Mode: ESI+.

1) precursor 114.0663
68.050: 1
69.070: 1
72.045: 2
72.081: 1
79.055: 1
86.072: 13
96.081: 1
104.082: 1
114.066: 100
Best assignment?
Tentatively Creatinine, CN1CC(=O)NC1=N or a related isomer (C4H7N3O, [M+H]+). tR 171 s. Energy setting: 30.
Peak assignments: 72.045 C3H6NO+; 86.072 C3H8N3+; 114.066 C4H8N3O+ (precursor)
Ranked candidates: Creatinine, CN1CC(=O)NC1=N as [M+H]+ (27%); Creatine, CN(CC(=O)O)C(=N)N as [M+H-H2O]+ (7%); something else (66%)

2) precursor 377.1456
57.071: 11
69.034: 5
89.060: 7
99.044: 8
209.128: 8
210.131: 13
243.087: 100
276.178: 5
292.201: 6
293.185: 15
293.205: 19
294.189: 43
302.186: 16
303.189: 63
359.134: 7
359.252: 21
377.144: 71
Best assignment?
Best ion formula, uncertain: C17H21N4O6+. The call may need more than this one scan. The spectrum may be mixed. tR 170 s. Energy setting: 30.

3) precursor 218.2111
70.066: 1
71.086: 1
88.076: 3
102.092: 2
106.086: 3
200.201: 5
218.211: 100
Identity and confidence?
[M+H]+ of C12H27NO2; best candidate, uncertain: 2-[2-hydroxyethyl(octyl)amino]ethanol, CCCCCCCCN(CCO)CCO. Class: Organonitrogen compounds. tR 176 s. Energy setting: 30.
Peak assignments: 70.066 C4H8N+; 71.086 C5H11+; 88.076 C4H10NO+; 102.092 C5H12NO+; 106.086 C4H12NO2+; 200.201 C12H26NO+; 218.211 C12H28NO2+ (precursor)
Ranked candidates: 2-[2-hydroxyethyl(octyl)amino]ethanol, CCCCCCCCN(CCO)CCO as [M+H]+ (58%); Dodecanoic acid, CCCCCCCCCCCC(=O)O as [M+NH4]+ (7%); something else (35%)

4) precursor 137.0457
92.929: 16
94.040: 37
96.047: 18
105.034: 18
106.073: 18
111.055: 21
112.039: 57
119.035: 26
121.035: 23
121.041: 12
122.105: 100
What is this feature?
Composition C5H5N4O+; not identified further. Some main peaks are unassigned, so the spectrum may be mixed. tR 172 s. Energy setting: 30.

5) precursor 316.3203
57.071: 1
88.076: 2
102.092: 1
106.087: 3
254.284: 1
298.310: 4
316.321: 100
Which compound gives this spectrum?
Tentatively 2-[2-hydroxyethyl(pentadecyl)amino]ethanol, CCCCCCCCCCCCCCCN(CCO)CCO or a related isomer (C19H41NO2, [M+H]+). tR 168 s. Energy setting: 30.
Peak assignments: 57.071 C4H9+; 88.076 C4H10NO+; 102.092 C5H12NO+; 106.087 C4H12NO2+; 254.284 C17H36N+; 298.310 C19H40NO+; 316.321 C19H42NO2+ (precursor)
Ranked candidates: 2-[2-hydroxyethyl(pentadecyl)amino]ethanol, CCCCCCCCCCCCCCCN(CCO)CCO as [M+H]+ (54%); FA 19:0, CCCCCCCCCCCCCCCCCCC(=O)O as [M+NH4]+ (4%); something else (42%)

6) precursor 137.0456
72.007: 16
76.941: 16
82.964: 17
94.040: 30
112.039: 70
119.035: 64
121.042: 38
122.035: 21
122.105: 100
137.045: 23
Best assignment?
Composition C5H5N4O+; not identified further. tR 176 s. Energy setting: 30.

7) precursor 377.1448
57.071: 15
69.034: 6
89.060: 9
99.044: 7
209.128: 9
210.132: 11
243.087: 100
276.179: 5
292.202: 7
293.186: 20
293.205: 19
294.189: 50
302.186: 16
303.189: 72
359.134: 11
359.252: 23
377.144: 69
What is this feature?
By mass alone: 99.044 C5H7O2+, 89.060 C4H9O2+, 69.034 C4H5O+, 57.071 C4H9+. No confident formula. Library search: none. The spectrum may be mixed. tR 174 s. Energy setting: 30.

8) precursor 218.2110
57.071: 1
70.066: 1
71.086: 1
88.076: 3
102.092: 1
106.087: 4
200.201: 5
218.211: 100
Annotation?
[M+H]+ of C12H27NO2; best candidate, uncertain: 2-[2-hydroxyethyl(octyl)amino]ethanol, CCCCCCCCN(CCO)CCO. tR 169 s. Energy setting: 30.
Peak assignments: 57.071 C4H9+; 70.066 C4H8N+; 71.086 C5H11+; 88.076 C4H10NO+; 102.092 C5H12NO+; 106.087 C4H12NO2+; 200.201 C12H26NO+; 218.211 C12H28NO2+ (precursor)
Ranked candidates: 2-[2-hydroxyethyl(octyl)amino]ethanol, CCCCCCCCN(CCO)CCO as [M+H]+ (59%); Dodecanoic acid, CCCCCCCCCCCC(=O)O as [M+NH4]+ (7%); something else (34%)

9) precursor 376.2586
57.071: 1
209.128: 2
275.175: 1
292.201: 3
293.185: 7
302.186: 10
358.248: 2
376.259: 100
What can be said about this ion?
[M+H]+ of C21H33N3O3, probably CC(C)(C)C(=O)Nc1cc(NC(=O)C(C)(C)C)cc(NC(=O)C(C)(C)C)c1. Class: Benzene and substituted derivatives. tR 173 s. Energy setting: 30.
Peak assignments: 57.071 C4H9+; 209.128 C11H17N2O2+; 275.175 C16H23N2O2+; 292.201 C16H26N3O2+; 293.185 C16H25N2O3+; 302.186 C17H24N3O2+; 358.248 C21H32N3O2+; 376.259 C21H34N3O3+ (precursor)
Ranked candidates for C21H33N3O3 [M+H]+: CC(C)(C)C(=O)Nc1cc(NC(=O)C(C)(C)C)cc(NC(=O)C(C)(C)C)c1 (76%); something else (24%)

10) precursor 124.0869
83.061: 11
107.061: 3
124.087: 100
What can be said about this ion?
Composition C6H10N3+; not identified further. This scan alone may not settle the call. tR 175 s. Energy setting: 30.
Peak assignments: 83.061 C4H7N2+; 107.061 C6H7N2+; 124.087 C6H10N3+ (precursor)

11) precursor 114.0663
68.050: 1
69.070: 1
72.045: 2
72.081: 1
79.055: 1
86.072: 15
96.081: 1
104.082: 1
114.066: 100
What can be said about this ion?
Tentatively Creatinine, CN1CC(=O)NC1=N or a related isomer (C4H7N3O, [M+H]+). tR 167 s. Energy setting: 30.
Peak assignments: 72.045 C3H6NO+; 86.072 C3H8N3+; 114.066 C4H8N3O+ (precursor)
Ranked candidates: Creatinine, CN1CC(=O)NC1=N as [M+H]+ (27%); Creatine, CN(CC(=O)O)C(=N)N as [M+H-H2O]+ (7%); something else (66%)

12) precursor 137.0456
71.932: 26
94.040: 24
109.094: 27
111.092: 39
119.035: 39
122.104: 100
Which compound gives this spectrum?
Ion C5H5N4O+, likely [M+H]+ of C5H4N4O; structure open. Some main peaks are unassigned, so the spectrum may be mixed. tR 169 s. Energy setting: 30.

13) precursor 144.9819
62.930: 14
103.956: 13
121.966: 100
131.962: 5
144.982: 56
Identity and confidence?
Reads as inorganic or metal-containing ion. tR 170 s. Energy setting: 30.

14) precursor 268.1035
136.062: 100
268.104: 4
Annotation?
Composition C10H14N5O4+; not identified further. This scan alone may not settle the call. tR 174 s. Energy setting: 30.
Peak assignments: 136.062 C5H6N5+; 268.104 C10H14N5O4+ (precursor)
Ranked candidates for C10H13N5O4 [M+H]+: 2-(hydroxymethyl)-5-(2-imino-1H-purin-9-yl)oxolane-3,4-diol, N=c1nc2c(c[nH]1)ncn2C1OC(CO)C(O)C1O (12%); Adenosine, Nc1ncnc2c1ncn2C1OC(CO)C(O)C1O (8%); 2-(6-aminopurin-9-yl)-5-methoxyoxolane-3,4-diol, COC1OC(n2cnc3c(N)ncnc32)C(O)C1O (7%); something else (73%)

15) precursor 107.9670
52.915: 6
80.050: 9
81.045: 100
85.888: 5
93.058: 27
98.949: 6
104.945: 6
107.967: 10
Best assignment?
No confident formula. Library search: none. tR 166 s. Energy setting: 30.

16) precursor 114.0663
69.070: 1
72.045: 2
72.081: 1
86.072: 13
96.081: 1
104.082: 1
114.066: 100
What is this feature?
Tentatively Creatinine, CN1CC(=O)NC1=N or a related isomer (C4H7N3O, [M+H]+). Class: Carboxylic acids and derivatives. tR 174 s. Energy setting: 30.
Peak assignments: 72.045 C3H6NO+; 86.072 C3H8N3+; 114.066 C4H8N3O+ (precursor)
Ranked candidates: Creatinine, CN1CC(=O)NC1=N as [M+H]+ (27%); Creatine, CN(CC(=O)O)C(=N)N as [M+H-H2O]+ (7%); something else (66%)

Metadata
Sample origin: Mus musculus
Mass spectrometer: Thermo Q Exactive HF-X Orbitrap
Sample: material: Liver; genotype: hepatic Pptc7 knockout; method: HILIC positive mode; extract: acetonitrile/methanol/water 4/4/2; treatment: fasting 18 h
Data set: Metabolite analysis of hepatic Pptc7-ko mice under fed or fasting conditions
